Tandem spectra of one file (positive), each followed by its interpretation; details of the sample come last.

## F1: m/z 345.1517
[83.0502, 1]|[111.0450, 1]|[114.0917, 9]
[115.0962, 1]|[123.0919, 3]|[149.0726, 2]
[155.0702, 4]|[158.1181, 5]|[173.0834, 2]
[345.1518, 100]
Tentative composition C14H26NaO8+. This scan alone may not settle the call. RT 2.6 min.

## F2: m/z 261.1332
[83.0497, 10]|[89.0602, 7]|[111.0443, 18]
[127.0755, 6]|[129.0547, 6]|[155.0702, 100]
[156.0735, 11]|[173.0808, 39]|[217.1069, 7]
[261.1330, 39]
Reads as magnesium adduct ion (MgC12H19N3O2+). Confidence 0.65. RT 2.7 min.

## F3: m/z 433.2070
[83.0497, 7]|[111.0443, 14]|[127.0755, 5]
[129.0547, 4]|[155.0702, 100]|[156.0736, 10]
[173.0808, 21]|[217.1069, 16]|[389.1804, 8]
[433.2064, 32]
[M+H]+ of C20H32O10; best candidate, uncertain: 1,4,7,14,17,20-hexaoxacyclohexacosane-8,13,21,26-tetrone, O=C1CCCCC(=O)OCCOCCOC(=O)CCCCC(=O)OCCOCCO1. Confidence 0.67. RT 2.6 min.
Assigned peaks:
m/z 83.0497 C5H7O+
m/z 111.0443 C6H7O2+
m/z 127.0755 C7H11O2+
m/z 129.0547 C6H9O3+
m/z 217.1069 C10H17O5+
m/z 389.1804 C18H29O9+
m/z 433.2064 C20H33O10+ (precursor)
Chance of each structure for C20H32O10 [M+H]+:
1,4,7,14,17,20-hexaoxacyclohexacosane-8,13,21,26-tetrone, O=C1CCCCC(=O)OCCOCCOC(=O)CCCCC(=O)OCCOCCO1, p=0.67
other, p=0.33

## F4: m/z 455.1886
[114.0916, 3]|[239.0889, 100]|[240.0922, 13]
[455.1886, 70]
Tentative composition C20H32NaO10+. This ion alone may not settle the call. Confidence 0.71. RT 2.6 min.

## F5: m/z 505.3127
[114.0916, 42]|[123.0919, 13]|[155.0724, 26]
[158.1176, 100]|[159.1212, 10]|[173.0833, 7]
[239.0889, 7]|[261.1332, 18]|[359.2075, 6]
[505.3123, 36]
Tentative composition C24H45N2O9+. Confidence 0.50. RT 2.6 min.
Assigned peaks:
m/z 114.0916 C6H12NO+
m/z 123.0919 C7H11N2+
m/z 158.1176 C8H16NO2+
m/z 261.1332 C12H21O6+
m/z 505.3123 C24H45N2O9+ (precursor)

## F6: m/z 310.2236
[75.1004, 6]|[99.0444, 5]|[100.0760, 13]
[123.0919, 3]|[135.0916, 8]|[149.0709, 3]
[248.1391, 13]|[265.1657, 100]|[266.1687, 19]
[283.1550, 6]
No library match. Ranked ion formulas (unconfirmed): C14H32NO6+ (score 0.17, explains 45%). Losses from the precursor: C2H7N to 265.1657. RT 2.7 min.

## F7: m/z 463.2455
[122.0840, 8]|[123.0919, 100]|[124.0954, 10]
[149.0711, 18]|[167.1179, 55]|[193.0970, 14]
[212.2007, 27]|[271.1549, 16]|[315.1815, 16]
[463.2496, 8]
Ion C25H31N6O3+, likely [M+H]+ of C25H30N6O3; structure open. Confidence 0.87. RT 2.7 min.
Assigned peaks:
m/z 123.0919 C7H11N2+
m/z 149.0711 C8H9N2O+
m/z 167.1179 C9H15N2O+
m/z 193.0970 C10H13N2O2+
m/z 315.1815 C17H23N4O2+
m/z 463.2496 C25H31N6O3+ (precursor)

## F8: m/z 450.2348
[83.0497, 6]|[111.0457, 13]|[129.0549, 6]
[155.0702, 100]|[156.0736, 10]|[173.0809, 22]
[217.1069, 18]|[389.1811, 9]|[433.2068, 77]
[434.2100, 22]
Likely 1,4,7,14,17,20-hexaoxacyclohexacosane-8,13,21,26-tetrone, O=C1CCCCC(=O)OCCOCCOC(=O)CCCCC(=O)OCCOCCO1 (C20H32O10, [M+NH4]+). Confidence 0.74. RT 2.6 min.
Assigned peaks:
m/z 83.0497 C5H7O+
m/z 111.0457 C6H7O2+
m/z 129.0549 C6H9O3+
m/z 217.1069 C10H17O5+
m/z 389.1811 C18H29O9+
m/z 433.2068 C20H33O10+
Chance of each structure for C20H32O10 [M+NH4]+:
1,4,7,14,17,20-hexaoxacyclohexacosane-8,13,21,26-tetrone, O=C1CCCCC(=O)OCCOCCOC(=O)CCCCC(=O)OCCOCCO1, p=0.74
other, p=0.26

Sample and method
Species: Homo sapiens
Mass spectrometer: Q Exactive
Study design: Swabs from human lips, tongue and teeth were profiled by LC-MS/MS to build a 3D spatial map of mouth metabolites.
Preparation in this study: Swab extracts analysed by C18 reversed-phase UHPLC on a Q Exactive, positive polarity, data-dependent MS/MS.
Material: mouth swab
Method: C18 RP-UHPLC, Q Exactive, positive mode
Study: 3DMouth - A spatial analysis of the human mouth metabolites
Keywords: Human, Swab, Mouth, Teeth
